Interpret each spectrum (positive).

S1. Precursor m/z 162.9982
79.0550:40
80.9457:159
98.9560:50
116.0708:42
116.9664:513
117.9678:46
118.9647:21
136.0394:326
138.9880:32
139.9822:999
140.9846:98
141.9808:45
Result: Likely inorganic or metal-containing ion. Estimated probability 0.80. Eluted at 53 s.

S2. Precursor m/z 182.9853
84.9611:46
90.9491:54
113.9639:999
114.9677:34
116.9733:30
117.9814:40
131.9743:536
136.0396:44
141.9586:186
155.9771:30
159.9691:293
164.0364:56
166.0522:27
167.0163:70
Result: Likely inorganic or metal-containing ion. Estimated probability 0.80. Eluted at 58 s.

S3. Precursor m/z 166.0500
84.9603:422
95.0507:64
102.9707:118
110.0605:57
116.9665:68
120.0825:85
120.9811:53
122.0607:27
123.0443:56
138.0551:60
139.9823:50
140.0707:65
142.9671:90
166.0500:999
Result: Ion formula C8H8NO3+; adduct and structure open. This scan alone may not settle the call. Eluted at 53 s.

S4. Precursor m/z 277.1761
86.0615:40
87.0446:489 (C4H7O2+)
88.0483:24
127.0408:72
149.0256:71
158.0839:50
172.0968:999 (C8H14NO3+)
173.1026:107
218.0846:49
Result: Ion formula probably C12H25N2O5+. Estimated probability 0.90. Eluted at 64 s.

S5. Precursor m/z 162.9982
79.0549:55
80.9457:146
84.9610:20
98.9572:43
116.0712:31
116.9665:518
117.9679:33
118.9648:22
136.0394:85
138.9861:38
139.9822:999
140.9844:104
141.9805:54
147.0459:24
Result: Likely inorganic or metal-containing ion. Estimated probability 0.80. Eluted at 59 s.

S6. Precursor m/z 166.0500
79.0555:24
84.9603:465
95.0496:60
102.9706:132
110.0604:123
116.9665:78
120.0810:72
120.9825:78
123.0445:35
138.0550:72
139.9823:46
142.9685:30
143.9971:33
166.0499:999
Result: Probably not a sample metabolite as such: calcium adduct ion, CaC2H12N3O3+. Estimated probability 0.59. Eluted at 65 s.

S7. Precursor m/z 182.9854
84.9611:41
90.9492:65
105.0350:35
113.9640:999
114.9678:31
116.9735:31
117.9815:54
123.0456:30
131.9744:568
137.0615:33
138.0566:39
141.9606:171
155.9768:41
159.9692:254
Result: Likely inorganic or metal-containing ion. Estimated probability 0.80. Eluted at 66 s.

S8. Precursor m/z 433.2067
83.0507:68
111.0445:107 (C6H7O2+)
127.0770:33
129.0558:52 (C6H9O3+)
155.0704:999 (C8H11O3+)
156.0760:92
173.0809:217 (C8H13O4+)
174.0862:24
217.1072:157 (C10H17O5+)
389.1871:68
433.2065:341 (precursor)
Result: Tentatively 1,4,7,14,17,20-hexaoxacyclohexacosane-8,13,21,26-tetrone, O=C1CCCCC(=O)OCCOCCOC(=O)CCCCC(=O)OCCOCCO1 (C20H32O10, [M+H]+). Likely class: Carboxylic acids and derivatives. Estimated probability 0.67. Eluted at 53 s.
Structure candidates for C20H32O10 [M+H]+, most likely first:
  1,4,7,14,17,20-hexaoxacyclohexacosane-8,13,21,26-tetrone, O=C1CCCCC(=O)OCCOCCOC(=O)CCCCC(=O)OCCOCCO1 0.67
  something else 0.33

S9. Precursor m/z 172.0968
83.0498:69 (C5H7O+)
87.0446:999 (C4H7O2+)
88.0489:52
89.0716:109
100.1124:64 (C6H14N+)
101.0602:100 (C5H9O2+)
111.0444:203 (C6H7O2+)
125.9630:51
128.1450:50
129.0563:115
130.9683:70
148.9771:170
155.0703:199 (C8H11O3+)
172.0968:242 (precursor)
Result: Ion formula probably C8H14NO3+. This scan alone may not settle the call. Estimated probability 0.78. Eluted at 67 s.

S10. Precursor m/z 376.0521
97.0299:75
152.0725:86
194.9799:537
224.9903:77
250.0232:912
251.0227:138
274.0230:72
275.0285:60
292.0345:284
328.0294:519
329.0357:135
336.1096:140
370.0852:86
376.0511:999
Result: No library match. Formula candidates: C15H16FKN3O3S+, score 0.79. If right, neutral C15H16FN3O3S, [M+K]+. Assuming C15H16FKN3O3S+: assigned ions: 275.0285 C13H8FN2O2S+, 224.9903 C7H7FKN2OS+, 194.9799 C6H5FKN2S+, 152.0725 C5H11FNO3+, 97.0299 C2H6FO3+. Eluted at 60 s.

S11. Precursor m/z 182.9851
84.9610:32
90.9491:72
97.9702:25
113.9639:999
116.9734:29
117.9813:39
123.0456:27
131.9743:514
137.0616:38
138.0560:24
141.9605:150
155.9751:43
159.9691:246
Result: Likely inorganic or metal-containing ion. Estimated probability 0.80. Eluted at 73 s.

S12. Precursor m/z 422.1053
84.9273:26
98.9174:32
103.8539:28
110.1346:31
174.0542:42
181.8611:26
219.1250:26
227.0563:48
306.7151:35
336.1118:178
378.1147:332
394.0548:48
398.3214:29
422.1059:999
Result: Ion formula C17H21NNaO10+; adduct and structure open. This ion alone may not settle the call. Eluted at 69 s.

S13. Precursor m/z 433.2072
83.0506:85
101.0610:25
111.0458:126
127.0775:31
129.0558:51 (C6H9O3+)
155.0703:999 (C8H11O3+)
156.0738:124
173.0812:225 (C8H13O4+)
191.1079:45 (C12H15O2+)
199.0991:25
217.1071:167 (C10H17O5+)
345.1586:26
389.1865:65
433.2067:401 (precursor)
Result: Tentatively 1,4,7,14,17,20-hexaoxacyclohexacosane-8,13,21,26-tetrone, O=C1CCCCC(=O)OCCOCCOC(=O)CCCCC(=O)OCCOCCO1 (C20H32O10, [M+H]+). Likely class: Carboxylic acids and derivatives. Estimated probability 0.66. Eluted at 65 s.
Structure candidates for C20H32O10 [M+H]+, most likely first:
  1,4,7,14,17,20-hexaoxacyclohexacosane-8,13,21,26-tetrone, O=C1CCCCC(=O)OCCOCCOC(=O)CCCCC(=O)OCCOCCO1 0.66
  something else 0.34

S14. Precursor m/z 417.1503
81.0347:182 (C5H5O+)
81.0712:255
85.0290:516 (C4H5O2+)
97.0293:146 (C5H5O2+)
105.0197:212
109.0294:145 (C6H5O2+)
127.0392:999 (C6H7O3+)
152.0726:657
189.0416:110
194.0815:624 (C10H12NO3+)
218.0841:199 (C15H10N2+•)
231.0533:208
260.0916:547 (C14H14NO4+)
382.1221:226
Result: Ion formula probably C17H25N2O10+. This ion alone may not settle the call. Estimated probability 0.89. Eluted at 60 s.

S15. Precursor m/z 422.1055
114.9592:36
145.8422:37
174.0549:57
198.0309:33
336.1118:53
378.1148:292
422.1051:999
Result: Ion formula C17H21NNaO10+; adduct and structure open. This ion alone may not settle the call. Eluted at 56 s.

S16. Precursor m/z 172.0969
83.0497:84 (C5H7O+)
87.0446:999 (C4H7O2+)
88.0481:56
89.0714:111
100.1125:66 (C6H14N+)
101.0613:127
111.0457:202
125.9630:47
129.0546:115 (C6H9O3+)
130.9667:80
148.9769:160
149.9405:54
155.0703:257 (C8H11O3+)
172.0968:243 (precursor)
Result: Ion formula probably C8H14NO3+. This scan alone may not settle the call. Estimated probability 0.78. Eluted at 60 s.

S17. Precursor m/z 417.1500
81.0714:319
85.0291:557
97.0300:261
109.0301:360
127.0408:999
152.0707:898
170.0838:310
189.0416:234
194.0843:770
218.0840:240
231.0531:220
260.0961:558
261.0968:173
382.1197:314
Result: Ion formula probably C17H25N2O10+. This ion alone may not settle the call. Eluted at 66 s.

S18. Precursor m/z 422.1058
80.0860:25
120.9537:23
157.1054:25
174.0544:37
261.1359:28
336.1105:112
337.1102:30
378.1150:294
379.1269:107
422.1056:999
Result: Ion formula C17H21NNaO10+; adduct and structure open. This ion alone may not settle the call. Eluted at 62 s.

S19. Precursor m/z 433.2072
83.0505:70
111.0457:131
127.0766:21
129.0562:20
155.0702:999 (C8H11O3+)
156.0741:96
173.0809:201 (C8H13O4+)
191.1085:22
217.1073:164 (C10H17O5+)
389.1818:99 (C18H29O9+)
433.2068:341 (precursor)
Result: Tentatively 1,4,7,14,17,20-hexaoxacyclohexacosane-8,13,21,26-tetrone, O=C1CCCCC(=O)OCCOCCOC(=O)CCCCC(=O)OCCOCCO1 (C20H32O10, [M+H]+). Likely class: Carboxylic acids and derivatives. Estimated probability 0.66. Eluted at 71 s.
Structure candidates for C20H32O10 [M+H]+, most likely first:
  1,4,7,14,17,20-hexaoxacyclohexacosane-8,13,21,26-tetrone, O=C1CCCCC(=O)OCCOCCOC(=O)CCCCC(=O)OCCOCCO1 0.66
  something else 0.34

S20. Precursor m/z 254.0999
84.9607:28
87.0446:615 (C4H7O2+)
88.0485:21
101.0613:106
172.0967:999 (C8H14NO3+)
173.1025:135
180.9032:21
186.1152:131
194.0815:28
213.9262:108
231.9360:25
232.9325:27
250.9421:35
254.0998:203 (precursor)
Result: C10H17NNaO5+; most likely C10H17NO5 as [M+Na]+. No structure assigned. This scan alone may not settle the call. Estimated probability 0.71. Eluted at 73 s.
Structure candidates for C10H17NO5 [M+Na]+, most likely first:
  2-[acetyl(2-acetyloxyethyl)amino]ethyl acetate, CC(=O)OCCN(CCOC(C)=O)C(C)=O 0.29
  something else 0.71

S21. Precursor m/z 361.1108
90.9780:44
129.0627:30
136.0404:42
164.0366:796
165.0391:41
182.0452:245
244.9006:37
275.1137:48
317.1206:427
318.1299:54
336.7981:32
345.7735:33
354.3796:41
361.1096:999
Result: Ion formula C13H22NaO10+; adduct and structure open. This scan alone may not settle the call. Eluted at 53 s.

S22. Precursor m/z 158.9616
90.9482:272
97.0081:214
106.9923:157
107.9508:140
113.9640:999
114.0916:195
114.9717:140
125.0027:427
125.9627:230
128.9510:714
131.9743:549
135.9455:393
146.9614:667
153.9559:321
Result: Likely inorganic or metal-containing ion. Estimated probability 0.80. Eluted at 53 s.

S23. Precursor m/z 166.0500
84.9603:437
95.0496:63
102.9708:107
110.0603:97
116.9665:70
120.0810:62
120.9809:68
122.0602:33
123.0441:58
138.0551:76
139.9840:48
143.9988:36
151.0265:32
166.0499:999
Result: Probably not a sample metabolite as such: calcium adduct ion, CaC2H12N3O3+. Estimated probability 0.59. Eluted at 59 s.

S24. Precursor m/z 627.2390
81.0713:174
85.0298:251
97.0296:82 (C5H5O2+)
109.0303:26
127.0407:120
145.0512:49
152.0707:999 (C8H10NO2+)
153.0757:49
166.0878:42
194.0813:316 (C10H12NO3+)
218.0843:90
260.0947:42
314.1292:330
315.1294:38
Result: C28H39N2O14+; most likely C14H19NO7 as [2M+H]+. No structure assigned. This ion alone may not settle the call. Estimated probability 0.75. Eluted at 64 s.

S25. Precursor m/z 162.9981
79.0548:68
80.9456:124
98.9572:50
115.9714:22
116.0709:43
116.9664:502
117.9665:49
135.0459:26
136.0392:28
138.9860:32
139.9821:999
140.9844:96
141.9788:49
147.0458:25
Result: Likely inorganic or metal-containing ion. Estimated probability 0.80. Eluted at 65 s.

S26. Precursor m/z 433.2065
83.0504:81 (C5H7O+)
111.0445:148 (C6H7O2+)
127.0773:32
129.0560:44 (C6H9O3+)
155.0703:999 (C8H11O3+)
156.0760:118
173.0810:243 (C8H13O4+)
217.1070:224 (C10H17O5+)
389.1887:92
433.2069:352 (precursor)
Result: Tentatively 1,4,7,14,17,20-hexaoxacyclohexacosane-8,13,21,26-tetrone, O=C1CCCCC(=O)OCCOCCOC(=O)CCCCC(=O)OCCOCCO1 (C20H32O10, [M+H]+). Likely class: Carboxylic acids and derivatives. Estimated probability 0.66. Eluted at 59 s.
Structure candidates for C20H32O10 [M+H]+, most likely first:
  1,4,7,14,17,20-hexaoxacyclohexacosane-8,13,21,26-tetrone, O=C1CCCCC(=O)OCCOCCOC(=O)CCCCC(=O)OCCOCCO1 0.66
  something else 0.34

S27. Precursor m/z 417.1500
79.0554:170 (C6H7+)
81.0712:201
85.0299:483
97.0296:115 (C5H5O2+)
105.0198:201
109.0288:462 (C6H5O2+)
127.0392:988 (C6H7O3+)
152.0707:999 (C8H10NO2+)
170.0832:190
189.0417:166 (C10H7NO3+•)
194.0812:717 (C10H12NO3+)
218.0844:286 (C15H10N2+•)
231.0536:229
260.0920:597 (C14H14NO4+)
Result: C17H25N2O10+; most likely C17H21NO10 as [M+NH4]+. No structure assigned. This ion alone may not settle the call. Estimated probability 0.73. Eluted at 72 s.

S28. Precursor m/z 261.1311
81.0708:10 (C6H9+)
87.0451:13 (C4H7O2+)
98.9949:9
149.0253:15
152.0735:11
155.0703:101 (C8H11O3+)
158.0833:13
173.0834:60
261.1308:999 (precursor)
Result: Tentatively pentaethylene glycol, OCCOCCOCCOCCOCCO or a related isomer (C10H22O6, [M+Na]+). This ion alone may not settle the call. Estimated probability 0.54. Eluted at 63 s.

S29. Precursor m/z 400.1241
79.0556:249
81.0341:443 (C5H5O+)
81.0706:466 (C6H9+)
85.0290:885 (C4H5O2+)
87.0091:239
97.0288:250 (C5H5O2+)
105.0188:251 (C3H5O4+)
109.0288:617 (C6H5O2+)
127.0407:999
152.0707:761 (C8H10NO2+)
166.0864:252 (C9H12NO2+)
194.0813:848 (C10H12NO3+)
218.0816:392 (C12H12NO3+)
260.0920:692 (C14H14NO4+)
Result: C17H22NO10+; most likely C17H21NO10 as [M+H]+. No structure assigned. Estimated probability 0.98. Eluted at 69 s.
Structure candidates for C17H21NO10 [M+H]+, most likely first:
  O=C(O)CC(=O)OCC1OC(N2C(=O)C3CC=CCC3C2=O)C(O)C(O)C1O (in silico) 0.14
  something else 0.86

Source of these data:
Organism: Zea mays
Instrument: Q-Exactive
This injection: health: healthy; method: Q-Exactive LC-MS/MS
Data set: 3D-Maize I
